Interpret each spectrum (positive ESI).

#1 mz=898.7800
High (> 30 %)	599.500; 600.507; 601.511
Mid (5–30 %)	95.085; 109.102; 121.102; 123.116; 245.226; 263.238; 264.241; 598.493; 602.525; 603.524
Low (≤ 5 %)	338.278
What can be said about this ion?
By mass alone: 123.116 C9H15+, 121.102 C9H13+, 109.102 C8H13+, 95.085 C7H11+. tR 1609 s.

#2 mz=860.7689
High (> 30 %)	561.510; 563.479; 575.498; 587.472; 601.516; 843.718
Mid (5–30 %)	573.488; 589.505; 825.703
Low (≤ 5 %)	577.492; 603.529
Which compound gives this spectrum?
Composition C54H102NO6+; not identified further. A better scan would help confirm this. Some main peaks are unassigned, so the spectrum may be mixed. tR 1646 s.

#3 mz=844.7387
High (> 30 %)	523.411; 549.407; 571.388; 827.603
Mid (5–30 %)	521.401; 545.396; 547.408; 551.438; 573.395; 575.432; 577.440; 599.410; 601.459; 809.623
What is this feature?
Tentative composition C53H98NO6+. Some main peaks are unassigned, so the spectrum may be mixed. tR 1620 s.

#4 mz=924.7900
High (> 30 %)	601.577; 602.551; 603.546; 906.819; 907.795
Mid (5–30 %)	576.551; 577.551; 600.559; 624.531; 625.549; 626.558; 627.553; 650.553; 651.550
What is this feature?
Composition C59H104NO6+; not identified further. The selected precursor is its M+2 isotope peak. tR 1625 s.

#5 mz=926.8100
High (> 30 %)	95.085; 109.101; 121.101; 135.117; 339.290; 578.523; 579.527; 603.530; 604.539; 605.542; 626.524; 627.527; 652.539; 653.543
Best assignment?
Tentative composition C59H106NO6+. The selected precursor is its M+2 isotope peak. tR 1650 s.

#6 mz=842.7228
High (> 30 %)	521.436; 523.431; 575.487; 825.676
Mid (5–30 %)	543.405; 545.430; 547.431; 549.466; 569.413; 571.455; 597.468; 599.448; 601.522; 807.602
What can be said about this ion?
Tentative composition C53H96NO6+. Some main peaks are unassigned, so the spectrum may be mixed. tR 1596 s.

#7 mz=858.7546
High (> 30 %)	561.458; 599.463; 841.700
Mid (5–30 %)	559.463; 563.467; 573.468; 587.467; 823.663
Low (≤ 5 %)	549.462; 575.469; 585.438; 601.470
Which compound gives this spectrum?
Tentative composition C54H100NO6+. A better scan would help confirm this. Some main peaks are unassigned, so the spectrum may be mixed. tR 1620 s.

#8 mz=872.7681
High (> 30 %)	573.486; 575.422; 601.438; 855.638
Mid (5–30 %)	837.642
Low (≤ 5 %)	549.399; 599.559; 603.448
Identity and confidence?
Tentative composition C55H102NO6+. Some main peaks are unassigned, so the spectrum may be mixed. tR 1629 s.

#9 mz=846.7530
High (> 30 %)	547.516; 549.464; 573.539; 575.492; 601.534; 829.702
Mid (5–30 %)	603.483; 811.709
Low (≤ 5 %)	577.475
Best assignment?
Tentative composition C53H100NO6+. tR 1628 s.

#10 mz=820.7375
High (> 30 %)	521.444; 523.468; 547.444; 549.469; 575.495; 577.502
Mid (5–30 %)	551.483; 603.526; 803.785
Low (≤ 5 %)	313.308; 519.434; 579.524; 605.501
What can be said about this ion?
Composition C51H98NO6+; not identified further. tR 1643 s.

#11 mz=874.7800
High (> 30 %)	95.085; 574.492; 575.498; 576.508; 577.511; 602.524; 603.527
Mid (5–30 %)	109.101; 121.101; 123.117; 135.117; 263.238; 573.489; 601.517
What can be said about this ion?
Composition C55H104NO6+; not identified further. tR 1631 s.

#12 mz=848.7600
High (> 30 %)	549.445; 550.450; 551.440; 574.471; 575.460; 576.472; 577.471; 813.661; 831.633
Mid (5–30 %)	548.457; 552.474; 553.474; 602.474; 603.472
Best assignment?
Tentative composition C53H100NO6+. The selected precursor is its M+2 isotope peak. tR 1640 s.

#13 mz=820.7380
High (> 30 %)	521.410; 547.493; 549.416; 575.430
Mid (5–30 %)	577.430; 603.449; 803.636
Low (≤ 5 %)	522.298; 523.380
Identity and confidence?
Tentative composition C51H98NO6+. Some main peaks are unassigned, so the spectrum may be mixed. tR 1625 s.

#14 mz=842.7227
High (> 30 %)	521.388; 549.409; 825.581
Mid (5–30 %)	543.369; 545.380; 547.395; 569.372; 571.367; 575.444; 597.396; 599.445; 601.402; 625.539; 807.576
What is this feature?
Composition C53H96NO6+; not identified further. A better scan would help confirm this. Some main peaks are unassigned, so the spectrum may be mixed. tR 1588 s.

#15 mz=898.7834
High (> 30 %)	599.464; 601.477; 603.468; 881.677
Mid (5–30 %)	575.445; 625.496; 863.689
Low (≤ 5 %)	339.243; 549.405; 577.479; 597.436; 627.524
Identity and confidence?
Tentative composition C57H104NO6+. Some main peaks are unassigned, so the spectrum may be mixed. tR 1644 s.

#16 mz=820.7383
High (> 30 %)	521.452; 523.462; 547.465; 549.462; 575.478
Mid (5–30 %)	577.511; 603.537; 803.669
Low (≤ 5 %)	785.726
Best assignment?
Composition C51H98NO6+; not identified further. Some main peaks are unassigned, so the spectrum may be mixed. tR 1633 s.

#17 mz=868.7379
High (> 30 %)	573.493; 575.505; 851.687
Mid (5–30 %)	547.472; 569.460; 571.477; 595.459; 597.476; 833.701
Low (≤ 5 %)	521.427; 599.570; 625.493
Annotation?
Composition C55H98NO6+; not identified further. tR 1589 s.

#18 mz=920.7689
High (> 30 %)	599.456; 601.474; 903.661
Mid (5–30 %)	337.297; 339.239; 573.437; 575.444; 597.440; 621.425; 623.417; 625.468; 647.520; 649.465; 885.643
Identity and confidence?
Tentative composition C59H102NO6+. tR 1608 s.

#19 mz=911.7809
High (> 30 %)	109.101 [C8H13+]; 123.118 [C9H15+]; 602.522; 614.520; 880.626
Which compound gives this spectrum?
Tentative composition C57H103N2O6+. This ion alone may not settle the call. Estimated probability 0.87. tR 1622 s.

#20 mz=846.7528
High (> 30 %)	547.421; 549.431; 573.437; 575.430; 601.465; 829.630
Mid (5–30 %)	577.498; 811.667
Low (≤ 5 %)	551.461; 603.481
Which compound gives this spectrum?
Composition C53H100NO6+; not identified further. A better scan would help confirm this. Some main peaks are unassigned, so the spectrum may be mixed. tR 1636 s.

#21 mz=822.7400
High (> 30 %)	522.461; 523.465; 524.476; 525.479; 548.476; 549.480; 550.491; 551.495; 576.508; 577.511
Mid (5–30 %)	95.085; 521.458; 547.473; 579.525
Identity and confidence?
By mass alone: 95.085 C7H11+. tR 1629 s.

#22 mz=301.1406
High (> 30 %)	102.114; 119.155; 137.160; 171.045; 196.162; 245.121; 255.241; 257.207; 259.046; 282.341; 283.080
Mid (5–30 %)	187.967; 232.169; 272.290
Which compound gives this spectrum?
Composition C16H22NaO4+; not identified further. This ion alone may not settle the call. tR 1616 s.

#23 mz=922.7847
High (> 30 %)	601.505 [C38H67NO4+•]; 905.718
Mid (5–30 %)	575.483 [C40H63O2+]; 599.506 [C39H67O4+]; 603.501 [C38H67O5+]; 623.458; 625.507 [C40H67NO4+•]; 649.494; 887.716
Low (≤ 5 %)	269.196; 287.181; 313.253; 337.247; 339.278
What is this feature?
Composition C59H104NO6+; not identified further. Class: Glycerolipids. A better scan would help confirm this. Estimated probability 0.98. tR 1627 s.

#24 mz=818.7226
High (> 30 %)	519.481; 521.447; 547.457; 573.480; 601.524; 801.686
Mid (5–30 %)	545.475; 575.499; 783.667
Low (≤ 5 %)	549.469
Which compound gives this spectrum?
Composition C51H96NO6+; not identified further. tR 1598 s.

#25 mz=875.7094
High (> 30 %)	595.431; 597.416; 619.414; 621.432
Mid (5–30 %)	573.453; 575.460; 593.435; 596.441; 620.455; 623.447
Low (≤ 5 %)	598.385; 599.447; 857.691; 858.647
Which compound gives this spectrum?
Composition C55H96NaO6+; not identified further. A better scan would help confirm this. tR 1612 s.

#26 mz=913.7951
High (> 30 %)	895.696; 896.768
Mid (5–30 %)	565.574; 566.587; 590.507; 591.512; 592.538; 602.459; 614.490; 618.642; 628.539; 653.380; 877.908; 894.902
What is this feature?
Tentative composition C57H105N2O6+. This ion alone may not settle the call. tR 1634 s.

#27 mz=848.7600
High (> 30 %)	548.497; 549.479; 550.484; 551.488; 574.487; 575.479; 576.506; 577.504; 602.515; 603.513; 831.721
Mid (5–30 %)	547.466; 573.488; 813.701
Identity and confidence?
Composition C53H100NO6+; not identified further. The selected precursor is its M+2 isotope peak. tR 1631 s.

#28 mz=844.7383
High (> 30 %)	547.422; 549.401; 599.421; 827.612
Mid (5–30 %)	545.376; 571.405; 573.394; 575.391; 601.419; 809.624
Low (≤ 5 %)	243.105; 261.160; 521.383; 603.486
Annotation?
Tentative composition C53H98NO6+. Some main peaks are unassigned, so the spectrum may be mixed. tR 1611 s.

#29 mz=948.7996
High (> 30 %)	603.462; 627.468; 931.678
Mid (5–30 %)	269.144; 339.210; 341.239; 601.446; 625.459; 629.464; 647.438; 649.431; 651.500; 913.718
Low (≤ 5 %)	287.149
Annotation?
Tentative composition C61H106NO6+. tR 1649 s.

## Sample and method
Species: Homo sapiens
Mass spectrometer: LTQ Velos ETD
Method: LC-MS/MS lipidomics positive mode
Clinical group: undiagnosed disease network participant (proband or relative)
Material: blood plasma
Title: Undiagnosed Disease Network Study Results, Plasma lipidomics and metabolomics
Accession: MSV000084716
